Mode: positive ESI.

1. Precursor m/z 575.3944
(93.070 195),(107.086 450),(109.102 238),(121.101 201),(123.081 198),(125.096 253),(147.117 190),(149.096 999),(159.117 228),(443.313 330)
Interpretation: Best ion formula, uncertain: C34H55O7+. tR 10.8 min.
Peak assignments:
93.070 C7H9+
107.086 C8H11+
109.102 C8H13+
121.101 C9H13+
123.081 C8H11O+
125.096 C8H13O+
147.117 C11H15+
149.096 C10H13O+
159.117 C12H15+

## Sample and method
Source: Streptomyces sp. 11-1-2
Mass spectrometer: Q Exactive
Study design: Streptomyces sp. 11-1-2, a potato scab pathogen, was cultured on two nutrient-rich agar media to profile its specialized metabolites, including the phytotoxins nigericin and geldanamycin. Extracts from strain cultures were compared with medium-only controls.
Time: 14 days
Genotype: wild type
Medium: yeast extract-malt extract-starch agar
Strain: 11-1-2
Material: agar culture ethyl acetate extract
Data set: Metabolomics of plant pathogen Streptomyces sp. 11-1-2
